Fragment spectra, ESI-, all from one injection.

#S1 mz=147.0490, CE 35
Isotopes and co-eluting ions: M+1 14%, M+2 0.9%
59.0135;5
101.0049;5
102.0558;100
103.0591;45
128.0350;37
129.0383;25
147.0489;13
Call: Likely glutamic acid, NC(CCC(=O)O)C(=O)O (C5H9NO4, [M-H]-). What was isolated is the M+1 isotope of that ion. (p = 0.75). Eluted at 0.7 min.

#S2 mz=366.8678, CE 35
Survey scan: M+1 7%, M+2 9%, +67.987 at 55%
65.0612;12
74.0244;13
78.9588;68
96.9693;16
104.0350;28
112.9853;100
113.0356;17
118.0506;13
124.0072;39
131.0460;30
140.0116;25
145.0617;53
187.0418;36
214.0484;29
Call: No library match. Formula: undetermined. Eluted at 0.7 min.

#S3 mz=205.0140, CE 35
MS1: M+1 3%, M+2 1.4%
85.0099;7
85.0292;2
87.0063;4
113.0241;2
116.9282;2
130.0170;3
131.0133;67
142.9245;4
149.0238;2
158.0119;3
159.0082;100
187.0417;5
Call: Reads as inorganic or metal-containing ion. This scan alone may not settle the call. (p = 0.78). Eluted at 0.7 min.

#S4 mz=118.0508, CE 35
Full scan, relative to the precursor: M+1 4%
74.0244;100 (C2H4NO2- glycinate)
100.9258;4
118.0505;11 (precursor)
Call: Likely threonine, CC(O)C(N)C(=O)O (C4H9NO3, [M-H]-). (p = 0.89). Eluted at 0.7 min.
Candidates for C4H9NO3 [M-H]-, with the chance of each: 89% threonine, CC(O)C(N)C(=O)O; 11% something else

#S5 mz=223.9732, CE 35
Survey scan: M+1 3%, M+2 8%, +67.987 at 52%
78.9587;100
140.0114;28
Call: Reads as inorganic or metal-containing ion. This scan alone may not settle the call. (p = 0.78). Eluted at 0.7 min.

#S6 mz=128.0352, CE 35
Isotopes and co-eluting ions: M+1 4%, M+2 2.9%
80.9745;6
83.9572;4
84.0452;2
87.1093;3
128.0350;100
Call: The ion is C5H6NO3-. This scan alone may not settle the call. Eluted at 0.7 min.

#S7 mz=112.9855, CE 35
56.4022;12
62.9592;12
68.9955;100 (CF3- (CO2 lost))
78.2739;12
109.3047;12
Call: Likely Trifluoroacetic acid, O=C(O)C(F)(F)F (C2HF3O2, [M-H]-). This scan alone may not settle the call. (p = 0.76) The spectrum may be mixed. Eluted at 0.7 min.
Candidates for C2HF3O2 [M-H]-, with the chance of each: 76% Trifluoroacetic acid, O=C(O)C(F)(F)F; 24% something else

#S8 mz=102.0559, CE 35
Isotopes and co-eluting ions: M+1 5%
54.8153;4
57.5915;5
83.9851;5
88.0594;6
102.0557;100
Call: The ion is C4H8NO2-. May be an in-source fragment. Eluted at 0.7 min.

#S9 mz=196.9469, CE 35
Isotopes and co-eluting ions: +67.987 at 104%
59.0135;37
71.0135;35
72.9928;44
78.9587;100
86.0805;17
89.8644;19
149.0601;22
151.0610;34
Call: Probably not a sample metabolite as such: salt cluster ion, C3H3O6NaK-. This scan alone may not settle the call. (p = 0.95). Eluted at 0.7 min.

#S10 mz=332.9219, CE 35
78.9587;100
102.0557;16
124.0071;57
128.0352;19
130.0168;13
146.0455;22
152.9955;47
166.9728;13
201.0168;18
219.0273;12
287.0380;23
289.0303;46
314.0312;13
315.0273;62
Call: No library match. Formula: undetermined. The spectrum may be mixed. Eluted at 0.7 min.

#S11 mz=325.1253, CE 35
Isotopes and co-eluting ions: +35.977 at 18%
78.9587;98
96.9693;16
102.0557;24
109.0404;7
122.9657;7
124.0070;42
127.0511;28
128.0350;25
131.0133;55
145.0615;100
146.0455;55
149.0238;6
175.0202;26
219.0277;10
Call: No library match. Formula: undetermined. Neutral losses: C6H12O6 to 145.0615. Eluted at 0.7 min.

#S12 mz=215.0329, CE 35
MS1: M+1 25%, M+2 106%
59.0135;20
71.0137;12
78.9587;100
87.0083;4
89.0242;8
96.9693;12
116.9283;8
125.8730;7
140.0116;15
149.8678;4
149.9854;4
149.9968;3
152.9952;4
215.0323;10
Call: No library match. Formula: undetermined. Eluted at 0.8 min.

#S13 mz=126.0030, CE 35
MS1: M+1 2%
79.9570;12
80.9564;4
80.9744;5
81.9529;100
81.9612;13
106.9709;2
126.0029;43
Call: Reads as inorganic or metal-containing ion. (p = 0.80). Eluted at 0.7 min.

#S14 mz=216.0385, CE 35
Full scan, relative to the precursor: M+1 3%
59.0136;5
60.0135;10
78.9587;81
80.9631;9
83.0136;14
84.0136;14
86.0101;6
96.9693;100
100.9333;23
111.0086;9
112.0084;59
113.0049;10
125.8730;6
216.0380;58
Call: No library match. Formula: undetermined. Eluted at 0.8 min.

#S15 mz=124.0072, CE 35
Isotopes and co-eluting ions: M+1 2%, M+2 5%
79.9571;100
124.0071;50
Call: Tentatively Taurine, NCCS(=O)(=O)O (C2H7NO3S, [M-H]-). (p = 0.56). Eluted at 0.7 min.
Candidates for C2H7NO3S [M-H]-, with the chance of each: 56% Taurine, NCCS(=O)(=O)O; 44% something else

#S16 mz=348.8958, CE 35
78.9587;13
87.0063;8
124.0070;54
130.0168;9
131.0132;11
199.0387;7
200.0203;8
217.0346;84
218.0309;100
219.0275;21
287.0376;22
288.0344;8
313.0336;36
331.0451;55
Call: Probably not a sample metabolite as such: salt cluster ion, C5H3O8F3NaK2-. This scan alone may not settle the call. (p = 0.90) The spectrum may be mixed. Eluted at 0.7 min.

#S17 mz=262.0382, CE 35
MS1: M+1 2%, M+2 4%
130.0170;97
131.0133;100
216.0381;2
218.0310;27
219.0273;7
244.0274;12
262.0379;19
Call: Reads as metal adduct ion. (p = 0.60). Eluted at 0.7 min.

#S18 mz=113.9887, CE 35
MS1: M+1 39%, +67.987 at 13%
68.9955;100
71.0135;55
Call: Tentatively Trifluoroacetic acid, O=C(O)C(F)(F)F (C2HF3O2, [M-H]-). What was isolated is the M+1 isotope of that ion. (p = 0.59). Eluted at 0.7 min.

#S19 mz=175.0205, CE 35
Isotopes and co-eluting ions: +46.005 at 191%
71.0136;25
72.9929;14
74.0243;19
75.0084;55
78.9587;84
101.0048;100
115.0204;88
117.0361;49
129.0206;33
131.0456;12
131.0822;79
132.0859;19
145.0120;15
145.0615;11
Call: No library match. Formula: undetermined. Eluted at 0.7 min.

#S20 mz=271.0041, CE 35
78.9587;5
79.9570;16
124.0071;100 (C2H6NO3S- (C2H6NNaO3S lost))
Call: Best ion formula, uncertain: C4H12N2NaO6S2-. Another ion of the same compound would help confirm this. (p = 0.75) The spectrum may be mixed. Eluted at 0.7 min.

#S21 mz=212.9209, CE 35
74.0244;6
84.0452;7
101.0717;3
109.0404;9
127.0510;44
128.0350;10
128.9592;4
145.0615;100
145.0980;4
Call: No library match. Formula: undetermined. The spectrum may be mixed. Eluted at 0.7 min.

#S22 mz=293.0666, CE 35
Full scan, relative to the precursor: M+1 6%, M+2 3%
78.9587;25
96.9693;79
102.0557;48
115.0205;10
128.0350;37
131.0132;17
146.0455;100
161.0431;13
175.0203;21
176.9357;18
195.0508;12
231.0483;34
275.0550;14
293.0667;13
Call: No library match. Ranked ion formulas (unconfirmed): C6H19N2O7P2- (57% of fragment height). Neutral losses: H2O to 275.0550, C6H10O5 to 131.0132. Eluted at 0.7 min.

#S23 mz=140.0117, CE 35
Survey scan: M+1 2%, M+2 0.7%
78.9588;100 (O3P- metaphosphate)
96.9693;5 (H2O4P- dihydrogen phosphate)
Call: Likely Ethanolamine phosphate, NCCOP(=O)(O)O (C2H8NO4P, [M-H]-). Likely class: Organic phosphoric acids and derivatives. (p = 0.85). Eluted at 0.7 min.
Candidates for C2H8NO4P [M-H]-, with the chance of each: 85% Ethanolamine phosphate, NCCOP(=O)(O)O; 15% something else

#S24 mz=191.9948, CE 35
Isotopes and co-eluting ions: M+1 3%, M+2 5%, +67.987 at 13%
79.9570;37
124.0070;100 (C2H6NO3S- taurine)
Call: Likely Taurine, NCCS(=O)(=O)O (C2H7NO3S, [M-H+HCOONa]-). Another ion of the same compound would help confirm this. (p = 0.84). Eluted at 0.7 min.

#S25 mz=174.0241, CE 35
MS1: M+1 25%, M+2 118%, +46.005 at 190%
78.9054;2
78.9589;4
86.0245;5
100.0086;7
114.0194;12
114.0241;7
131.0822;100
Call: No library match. Formula: undetermined. Eluted at 0.7 min.

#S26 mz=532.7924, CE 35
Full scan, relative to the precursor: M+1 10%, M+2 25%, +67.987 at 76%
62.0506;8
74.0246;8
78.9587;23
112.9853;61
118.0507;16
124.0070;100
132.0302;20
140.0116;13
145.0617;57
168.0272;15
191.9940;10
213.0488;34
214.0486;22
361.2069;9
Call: Reads as inorganic or metal-containing ion. This scan alone may not settle the call. (p = 0.78). Eluted at 0.7 min.

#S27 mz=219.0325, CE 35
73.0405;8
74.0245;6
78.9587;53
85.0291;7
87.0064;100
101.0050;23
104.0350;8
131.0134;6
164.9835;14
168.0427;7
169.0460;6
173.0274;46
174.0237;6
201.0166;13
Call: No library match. Formula: undetermined. Neutral losses: CH2O2 to 173.0274. The spectrum may be mixed. Eluted at 0.8 min.

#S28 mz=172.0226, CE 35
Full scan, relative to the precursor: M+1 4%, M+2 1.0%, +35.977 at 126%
74.0244;70 (C2H4NO2- glycinate)
104.0350;100 (C3H6NO3- (CHNaO2 lost))
Call: Likely SERINE, NC(CO)C(=O)O (C3H7NO3, [M-H+HCOONa]-). Another ion of the same compound would help confirm this. (p = 0.74). Eluted at 0.7 min.

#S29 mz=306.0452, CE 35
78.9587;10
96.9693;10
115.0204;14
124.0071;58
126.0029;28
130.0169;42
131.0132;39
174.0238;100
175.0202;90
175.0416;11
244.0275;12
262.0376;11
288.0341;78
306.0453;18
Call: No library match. Formula: undetermined. Neutral losses: H2O to 288.0341. Eluted at 0.7 min.

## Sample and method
Species: Homo sapiens
Mass spectrometer: Thermo Fusion Tribrid Orbitrap
This injection: clinical group: ulcerative colitis; treatment: before FMT-AID; material: colon biopsy; factor: Pre-FMT; sample source: Biopsy; chromatography: Reversed phase; ACQUITY UPLC CSH C18 (100 x 1 mm, 1.7 um)
Dataset: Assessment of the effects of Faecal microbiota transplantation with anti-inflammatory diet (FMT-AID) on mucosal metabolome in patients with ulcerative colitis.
